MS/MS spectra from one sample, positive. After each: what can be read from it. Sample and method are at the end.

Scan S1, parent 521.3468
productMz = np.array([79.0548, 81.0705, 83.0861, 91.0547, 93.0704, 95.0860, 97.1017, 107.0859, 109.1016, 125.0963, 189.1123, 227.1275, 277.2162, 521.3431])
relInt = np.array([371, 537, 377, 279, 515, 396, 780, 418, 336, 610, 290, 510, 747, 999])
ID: Tentative formulas, best first: C30H49O7+, score 0.90. The first would be C30H48O7 as [M+H]+. Assuming C30H49O7+: main product ions: 277.2162 C18H29O2+, 227.1275 C12H19O4+, 189.1123 C9H17O4+, 125.0963 C8H13O+, 109.1016 C8H13+, 107.0859 C8H11+, 97.1017 C7H13+, 95.0860 C7H11+, 93.0704 C7H9+, 91.0547 C7H7+, 83.0861 C6H11+, 81.0705 C6H9+, 79.0548 C6H7+. Observed at 10.5 min.

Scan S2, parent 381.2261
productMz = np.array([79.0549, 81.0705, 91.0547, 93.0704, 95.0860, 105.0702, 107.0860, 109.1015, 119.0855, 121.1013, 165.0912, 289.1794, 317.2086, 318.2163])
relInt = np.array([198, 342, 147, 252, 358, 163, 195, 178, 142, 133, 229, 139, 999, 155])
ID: Best ion formula, uncertain: C19H34NaO6+. This scan alone may not settle the call. Observed at 10.7 min.
Peak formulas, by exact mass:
- 317.2086 C18H30NaO3+ (loss of CH2O2 + H2O)
- 165.0912 C10H13O2+
- 121.1013 C9H13+
- 119.0855 C9H11+
- 109.1015 C8H13+
- 107.0860 C8H11+
- 105.0702 C8H9+
- 95.0860 C7H11+
- 93.0704 C7H9+
- 91.0547 C7H7+
- 81.0705 C6H9+
- 79.0549 C6H7+

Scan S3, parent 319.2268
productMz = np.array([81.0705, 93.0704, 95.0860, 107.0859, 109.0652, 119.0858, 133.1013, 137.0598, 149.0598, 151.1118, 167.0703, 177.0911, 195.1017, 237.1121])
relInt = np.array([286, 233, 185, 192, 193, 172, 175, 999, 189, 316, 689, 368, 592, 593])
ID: Ion C20H31O3+, likely [M+H]+ of C20H30O3; structure open. Observed at 10.2 min.
Peak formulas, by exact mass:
- 195.1017 C11H15O3+
- 177.0911 C11H13O2+
- 167.0703 C9H11O3+
- 151.1118 C10H15O+
- 149.0598 C9H9O2+
- 137.0598 C8H9O2+
- 133.1013 C10H13+
- 119.0858 C9H11+
- 109.0652 C7H9O+
- 107.0859 C8H11+
- 95.0860 C7H11+
- 93.0704 C7H9+
- 81.0705 C6H9+

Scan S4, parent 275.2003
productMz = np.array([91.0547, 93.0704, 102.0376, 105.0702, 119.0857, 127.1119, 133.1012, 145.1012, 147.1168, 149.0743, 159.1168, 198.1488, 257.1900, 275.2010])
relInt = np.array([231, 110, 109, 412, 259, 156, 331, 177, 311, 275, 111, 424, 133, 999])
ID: Ion formula C18H27O2+; adduct and structure open. Likely class: Fatty Acyls. Observed at 10.7 min.
Peak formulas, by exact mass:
- 275.2010 C18H27O2+ (precursor)
- 257.1900 C18H25O+ (loss of H2O)
- 159.1168 C12H15+
- 147.1168 C11H15+
- 145.1012 C11H13+
- 133.1012 C10H13+
- 127.1119 C8H15O+
- 119.0857 C9H11+
- 105.0702 C8H9+
- 93.0704 C7H9+
- 91.0547 C7H7+

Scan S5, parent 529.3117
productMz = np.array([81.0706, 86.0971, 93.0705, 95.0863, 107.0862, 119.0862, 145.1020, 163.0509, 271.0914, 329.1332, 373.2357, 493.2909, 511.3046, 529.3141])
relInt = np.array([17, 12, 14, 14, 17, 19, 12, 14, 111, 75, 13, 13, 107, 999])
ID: Mass differences fit 2 H2O to 493.2909. By mass alone: 119.0862 C9H11+, 107.0862 C8H11+, 93.0705 C7H9+, 86.0971 C5H12N+. Observed at 10.1 min.

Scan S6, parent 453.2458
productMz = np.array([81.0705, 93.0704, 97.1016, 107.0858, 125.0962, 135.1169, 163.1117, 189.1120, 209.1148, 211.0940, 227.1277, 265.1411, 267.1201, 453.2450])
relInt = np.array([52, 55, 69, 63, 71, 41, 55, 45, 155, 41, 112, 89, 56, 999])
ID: The ion at 227.1277 would be the monomer if this is a proton-bound dimer. Tentative formulas, best first: C22H38NaO8+, score 0.29. By mass alone: 163.1117 C11H15O+, 135.1169 C10H15+, 125.0962 C8H13O+, 107.0858 C8H11+, 97.1016 C7H13+, 93.0704 C7H9+, 81.0705 C6H9+. Observed at 10.5 min.

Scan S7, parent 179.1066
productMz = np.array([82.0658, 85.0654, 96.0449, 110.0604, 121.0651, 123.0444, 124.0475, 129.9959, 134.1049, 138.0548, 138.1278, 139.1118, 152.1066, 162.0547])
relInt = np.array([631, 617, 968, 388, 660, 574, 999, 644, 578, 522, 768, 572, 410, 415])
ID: Mass differences fit C4H8 to 123.0444. By mass alone: 139.1118 C9H15O+, 123.0444 C7H7O2+, 121.0651 C8H9O+, 110.0604 C6H8NO+, 85.0654 C5H9O+. Observed at 10.3 min.

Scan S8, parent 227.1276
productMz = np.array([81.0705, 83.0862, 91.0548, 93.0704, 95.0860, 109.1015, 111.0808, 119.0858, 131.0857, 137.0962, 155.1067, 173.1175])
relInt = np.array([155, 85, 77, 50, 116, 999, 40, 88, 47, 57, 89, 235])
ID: Ion C12H19O4+, likely [M+H]+ of C12H18O4; structure open. Observed at 10.4 min.
Peak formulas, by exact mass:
- 173.1175 C9H17O3+ (loss of C3H2O)
- 155.1067 C9H15O2+ (loss of C3H4O2)
- 137.0962 C9H13O+ (loss of C3H6O3)
- 131.0857 C10H11+ (loss of C2H8O4)
- 119.0858 C9H11+
- 111.0808 C7H11O+
- 109.1015 C8H13+
- 95.0860 C7H11+
- 93.0704 C7H9+
- 91.0548 C7H7+
- 83.0862 C6H11+
- 81.0705 C6H9+

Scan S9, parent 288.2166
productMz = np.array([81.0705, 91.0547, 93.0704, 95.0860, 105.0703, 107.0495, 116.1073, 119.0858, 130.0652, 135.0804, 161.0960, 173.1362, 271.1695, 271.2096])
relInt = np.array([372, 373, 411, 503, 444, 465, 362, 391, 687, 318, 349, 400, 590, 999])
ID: Best ion formula, uncertain: C15H30NO4+. Observed at 10.3 min.
Peak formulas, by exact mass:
- 135.0804 C9H11O+
- 119.0858 C9H11+
- 107.0495 C7H7O+
- 105.0703 C8H9+
- 95.0860 C7H11+
- 93.0704 C7H9+
- 91.0547 C7H7+
- 81.0705 C6H9+

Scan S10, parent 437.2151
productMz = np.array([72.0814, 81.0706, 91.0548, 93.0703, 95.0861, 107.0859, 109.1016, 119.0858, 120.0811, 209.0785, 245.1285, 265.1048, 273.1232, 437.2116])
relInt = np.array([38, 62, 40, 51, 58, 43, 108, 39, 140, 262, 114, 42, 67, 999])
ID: By mass alone: 120.0811 C8H10N+, 119.0858 C9H11+, 109.1016 C8H13+, 107.0859 C8H11+, 95.0861 C7H11+, 93.0703 C7H9+, 91.0548 C7H7+. Often a marker: 120.0811 (phenylalanine immonium), 91.0548 (benzyl or tropylium); isomers are possible. Observed at 10.1 min.

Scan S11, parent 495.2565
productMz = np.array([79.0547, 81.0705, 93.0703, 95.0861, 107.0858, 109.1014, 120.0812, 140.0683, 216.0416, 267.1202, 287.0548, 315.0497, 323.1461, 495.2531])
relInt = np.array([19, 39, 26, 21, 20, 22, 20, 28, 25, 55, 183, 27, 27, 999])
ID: By mass alone: 120.0812 C8H10N+, 109.1014 C8H13+, 107.0858 C8H11+, 95.0861 C7H11+, 93.0703 C7H9+, 81.0705 C6H9+, 79.0547 C6H7+. Observed at 10.4 min.

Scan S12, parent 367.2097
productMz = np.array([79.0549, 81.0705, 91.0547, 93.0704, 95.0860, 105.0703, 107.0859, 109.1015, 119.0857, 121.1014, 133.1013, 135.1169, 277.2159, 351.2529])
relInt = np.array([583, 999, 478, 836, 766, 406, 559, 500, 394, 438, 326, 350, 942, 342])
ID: Best ion formula, uncertain: C18H32NaO6+. Observed at 10.2 min.
Peak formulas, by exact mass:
- 135.1169 C10H15+
- 133.1013 C10H13+
- 121.1014 C9H13+
- 119.0857 C9H11+
- 109.1015 C8H13+
- 107.0859 C8H11+
- 105.0703 C8H9+
- 95.0860 C7H11+
- 93.0704 C7H9+
- 91.0547 C7H7+
- 81.0705 C6H9+
- 79.0549 C6H7+

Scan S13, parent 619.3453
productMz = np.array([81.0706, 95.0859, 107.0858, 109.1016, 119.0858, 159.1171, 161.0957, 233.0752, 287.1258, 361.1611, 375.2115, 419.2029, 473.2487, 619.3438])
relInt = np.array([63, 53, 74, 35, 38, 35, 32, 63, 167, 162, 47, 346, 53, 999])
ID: Best ion formula, uncertain: C32H52NaO10+. This scan alone may not settle the call. Observed at 10.5 min.

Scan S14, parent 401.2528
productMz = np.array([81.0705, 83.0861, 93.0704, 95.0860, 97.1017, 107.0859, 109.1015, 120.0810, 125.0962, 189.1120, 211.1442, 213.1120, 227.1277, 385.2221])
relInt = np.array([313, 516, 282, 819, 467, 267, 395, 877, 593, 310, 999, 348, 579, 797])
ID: By mass alone: 125.0962 C8H13O+, 120.0810 C8H10N+, 109.1015 C8H13+, 107.0859 C8H11+, 97.1017 C7H13+, 95.0860 C7H11+, 93.0704 C7H9+, 83.0861 C6H11+, 81.0705 C6H9+. Often a marker: 120.0810 (phenylalanine immonium); isomers are possible. Observed at 10.2 min.

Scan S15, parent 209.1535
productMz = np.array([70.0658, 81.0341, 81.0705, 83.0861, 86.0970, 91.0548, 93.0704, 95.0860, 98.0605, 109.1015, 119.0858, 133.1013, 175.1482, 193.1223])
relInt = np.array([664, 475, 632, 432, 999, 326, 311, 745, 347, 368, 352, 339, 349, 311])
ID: By mass alone: 133.1013 C10H13+, 119.0858 C9H11+, 109.1015 C8H13+, 95.0860 C7H11+, 93.0704 C7H9+, 91.0548 C7H7+, 86.0970 C5H12N+, 83.0861 C6H11+, 81.0705 C6H9+, 81.0341 C5H5O+. Often a marker: 91.0548 (benzyl or tropylium), 86.0970 (leucine or isoleucine immonium); isomers are possible. Observed at 10.6 min.

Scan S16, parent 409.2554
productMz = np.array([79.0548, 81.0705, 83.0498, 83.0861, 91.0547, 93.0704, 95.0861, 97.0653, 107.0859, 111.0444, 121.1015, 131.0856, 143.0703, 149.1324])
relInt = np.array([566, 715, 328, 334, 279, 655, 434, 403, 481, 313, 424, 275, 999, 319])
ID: Tentative formulas, best first: C21H36F3O4+, score 0.20. By mass alone: 149.1324 C11H17+, 143.0703 C7H11O3+, 131.0856 C10H11+, 121.1015 C9H13+, 111.0444 C6H7O2+, 107.0859 C8H11+, 97.0653 C6H9O+, 95.0861 C7H11+, 93.0704 C7H9+, 91.0547 C7H7+, 83.0861 C6H11+, 83.0498 C5H7O+, 81.0705 C6H9+, 79.0548 C6H7+. Often a marker: 91.0547 (benzyl or tropylium); isomers are possible. Observed at 10.1 min.

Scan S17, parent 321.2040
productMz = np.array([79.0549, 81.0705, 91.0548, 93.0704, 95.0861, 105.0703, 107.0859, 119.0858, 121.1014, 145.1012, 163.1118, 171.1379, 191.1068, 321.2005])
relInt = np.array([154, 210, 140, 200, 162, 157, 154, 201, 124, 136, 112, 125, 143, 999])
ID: By mass alone: 171.1379 C10H19O2+, 121.1014 C9H13+, 119.0858 C9H11+, 107.0859 C8H11+, 105.0703 C8H9+, 95.0861 C7H11+, 93.0704 C7H9+, 91.0548 C7H7+, 81.0705 C6H9+, 79.0549 C6H7+. Often a marker: 91.0548 (benzyl or tropylium); isomers are possible. Observed at 10.7 min.

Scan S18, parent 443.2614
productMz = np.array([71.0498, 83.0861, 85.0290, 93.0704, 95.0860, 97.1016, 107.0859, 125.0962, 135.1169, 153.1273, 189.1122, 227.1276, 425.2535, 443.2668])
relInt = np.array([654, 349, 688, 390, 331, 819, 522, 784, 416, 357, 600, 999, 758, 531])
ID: Tentative formulas, best first: C21H40NaO8+, score 0.53. The first would be C21H40O8 as [M+Na]+. Assuming C21H40NaO8+: fragment formulas: 227.1276 C12H19O4+, 189.1122 C9H17O4+, 153.1273 C10H17O+, 135.1169 C10H15+, 125.0962 C8H13O+, 107.0859 C8H11+, 97.1016 C7H13+, 95.0860 C7H11+, 93.0704 C7H9+, 85.0290 C4H5O2+, 83.0861 C6H11+, 71.0498 C4H7O+. Observed at 10.6 min.

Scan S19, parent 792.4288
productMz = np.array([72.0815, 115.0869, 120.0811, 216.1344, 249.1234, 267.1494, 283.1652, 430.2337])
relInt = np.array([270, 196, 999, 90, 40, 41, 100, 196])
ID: Best ion formula, uncertain: C41H58N7O9+. Observed at 10.2 min.
Peak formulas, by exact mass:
- 430.2337 C23H32N3O5+
- 283.1652 C14H23N2O4+
- 267.1494 C17H19N2O+
- 249.1234 C13H17N2O3+
- 216.1344 C9H18N3O3+
- 120.0811 C8H10N+
- 115.0869 C5H11N2O+
- 72.0815 C4H10N+

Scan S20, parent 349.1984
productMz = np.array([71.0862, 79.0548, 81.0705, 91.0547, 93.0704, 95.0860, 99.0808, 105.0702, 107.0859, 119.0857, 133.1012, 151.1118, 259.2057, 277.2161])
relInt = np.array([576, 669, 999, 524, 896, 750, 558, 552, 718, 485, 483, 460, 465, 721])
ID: Best ion formula, uncertain: C18H30NaO5+. This spectrum alone may not be enough to confirm it. Observed at 10.5 min.
Peak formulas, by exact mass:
- 151.1118 C10H15O+
- 133.1012 C10H13+
- 119.0857 C9H11+
- 107.0859 C8H11+
- 105.0702 C8H9+
- 99.0808 C6H11O+
- 95.0860 C7H11+
- 93.0704 C7H9+
- 91.0547 C7H7+
- 81.0705 C6H9+
- 79.0548 C6H7+
- 71.0862 C5H11+

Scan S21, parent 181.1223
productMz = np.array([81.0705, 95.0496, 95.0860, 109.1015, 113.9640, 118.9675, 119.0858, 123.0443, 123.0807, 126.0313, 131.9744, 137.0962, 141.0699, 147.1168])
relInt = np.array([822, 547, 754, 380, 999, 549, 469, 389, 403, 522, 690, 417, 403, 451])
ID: Ion formula C11H17O2+; adduct and structure open. Observed at 10.5 min.
Peak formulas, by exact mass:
- 137.0962 C9H13O+ (loss of C2H4O)
- 123.0807 C8H11O+ (loss of C3H6O)
- 123.0443 C7H7O2+ (loss of C4H10)
- 119.0858 C9H11+ (loss of C2H6O2)
- 109.1015 C8H13+ (loss of C3H4O2)
- 95.0860 C7H11+ (loss of C4H6O2)
- 95.0496 C6H7O+ (loss of C5H10O)
- 81.0705 C6H9+

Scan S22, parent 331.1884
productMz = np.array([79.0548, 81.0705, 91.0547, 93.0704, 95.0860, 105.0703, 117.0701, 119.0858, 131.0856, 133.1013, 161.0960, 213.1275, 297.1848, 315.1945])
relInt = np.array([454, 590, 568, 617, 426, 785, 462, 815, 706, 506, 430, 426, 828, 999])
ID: Best ion formula, uncertain: C18H28NaO4+. This spectrum alone may not be enough to confirm it. Observed at 10.3 min.
Peak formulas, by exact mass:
- 213.1275 C15H17O+
- 161.0960 C11H13O+
- 133.1013 C10H13+
- 131.0856 C10H11+
- 119.0858 C9H11+
- 117.0701 C9H9+
- 105.0703 C8H9+
- 95.0860 C7H11+
- 93.0704 C7H9+
- 91.0547 C7H7+
- 81.0705 C6H9+
- 79.0548 C6H7+

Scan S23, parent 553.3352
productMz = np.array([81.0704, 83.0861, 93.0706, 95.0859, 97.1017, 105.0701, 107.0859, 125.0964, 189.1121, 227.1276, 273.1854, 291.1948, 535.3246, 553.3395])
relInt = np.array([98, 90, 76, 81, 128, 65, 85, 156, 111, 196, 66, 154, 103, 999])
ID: By mass alone: 125.0964 C8H13O+, 107.0859 C8H11+, 105.0701 C8H9+, 97.1017 C7H13+, 95.0859 C7H11+, 83.0861 C6H11+, 81.0704 C6H9+. Observed at 10.6 min.

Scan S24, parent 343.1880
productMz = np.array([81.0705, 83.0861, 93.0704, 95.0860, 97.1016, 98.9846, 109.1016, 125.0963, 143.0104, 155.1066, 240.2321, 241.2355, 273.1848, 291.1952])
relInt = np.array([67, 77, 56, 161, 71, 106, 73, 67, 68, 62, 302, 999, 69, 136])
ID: Best ion formula, uncertain: C19H28NaO4+. This ion alone may not settle the call. Some main peaks are unassigned, so the spectrum may be mixed. Observed at 10.3 min.

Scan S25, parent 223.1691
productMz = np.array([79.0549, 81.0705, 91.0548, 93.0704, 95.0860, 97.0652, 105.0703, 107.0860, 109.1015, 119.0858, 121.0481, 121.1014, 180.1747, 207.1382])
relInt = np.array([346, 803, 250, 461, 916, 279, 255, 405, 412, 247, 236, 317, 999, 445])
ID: Ion C14H23O2+, likely [M+H]+ of C14H22O2; structure open. Observed at 10.5 min.
Peak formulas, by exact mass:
- 207.1382 C13H19O2+ (loss of CH4)
- 121.1014 C9H13+
- 119.0858 C9H11+
- 109.1015 C8H13+
- 107.0860 C8H11+
- 105.0703 C8H9+
- 97.0652 C6H9O+
- 95.0860 C7H11+
- 93.0704 C7H9+
- 91.0548 C7H7+
- 81.0705 C6H9+
- 79.0549 C6H7+

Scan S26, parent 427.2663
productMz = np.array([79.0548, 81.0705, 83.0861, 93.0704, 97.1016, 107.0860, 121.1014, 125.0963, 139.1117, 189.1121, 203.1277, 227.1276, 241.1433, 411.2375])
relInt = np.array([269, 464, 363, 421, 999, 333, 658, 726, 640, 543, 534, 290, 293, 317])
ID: Tentative formulas, best first: C21H40NaO7+, score 0.17. By mass alone: 139.1117 C9H15O+, 125.0963 C8H13O+, 121.1014 C9H13+, 107.0860 C8H11+, 97.1016 C7H13+, 93.0704 C7H9+, 83.0861 C6H11+, 81.0705 C6H9+, 79.0548 C6H7+. Observed at 10.3 min.

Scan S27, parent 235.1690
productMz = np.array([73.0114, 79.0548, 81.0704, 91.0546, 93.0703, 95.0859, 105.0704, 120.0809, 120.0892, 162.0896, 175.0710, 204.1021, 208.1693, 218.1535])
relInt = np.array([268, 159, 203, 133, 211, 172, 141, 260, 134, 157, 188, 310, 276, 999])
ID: By mass alone: 105.0704 C8H9+, 95.0859 C7H11+, 93.0703 C7H9+, 91.0546 C7H7+, 81.0704 C6H9+, 79.0548 C6H7+. Observed at 10.6 min.

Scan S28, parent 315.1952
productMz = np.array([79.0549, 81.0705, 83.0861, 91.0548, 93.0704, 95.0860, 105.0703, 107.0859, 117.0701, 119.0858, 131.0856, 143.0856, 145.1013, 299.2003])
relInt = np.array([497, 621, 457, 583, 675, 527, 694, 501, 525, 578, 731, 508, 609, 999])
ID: Ion formula C20H27O3+; adduct and structure open. Observed at 10.3 min.
Peak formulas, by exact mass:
- 145.1013 C11H13+
- 143.0856 C11H11+
- 131.0856 C10H11+
- 119.0858 C9H11+
- 117.0701 C9H9+
- 107.0859 C8H11+
- 105.0703 C8H9+
- 95.0860 C7H11+
- 93.0704 C7H9+
- 91.0548 C7H7+
- 83.0861 C6H11+
- 81.0705 C6H9+
- 79.0549 C6H7+

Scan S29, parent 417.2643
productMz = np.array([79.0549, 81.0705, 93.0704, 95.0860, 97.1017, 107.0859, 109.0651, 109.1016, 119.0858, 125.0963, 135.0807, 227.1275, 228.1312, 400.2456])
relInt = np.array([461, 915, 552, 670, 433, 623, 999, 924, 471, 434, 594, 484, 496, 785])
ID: Tentative formulas, best first: C25H37O5+, score 0.21. By mass alone: 135.0807 C9H11O+, 125.0963 C8H13O+, 119.0858 C9H11+, 109.1016 C8H13+, 109.0651 C7H9O+, 107.0859 C8H11+, 97.1017 C7H13+, 95.0860 C7H11+, 93.0704 C7H9+, 81.0705 C6H9+, 79.0549 C6H7+. Observed at 10.4 min.

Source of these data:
MS platform: Q Exactive
Run type: medium control
Extract: ethyl acetate
Medium: OBA agar
Project: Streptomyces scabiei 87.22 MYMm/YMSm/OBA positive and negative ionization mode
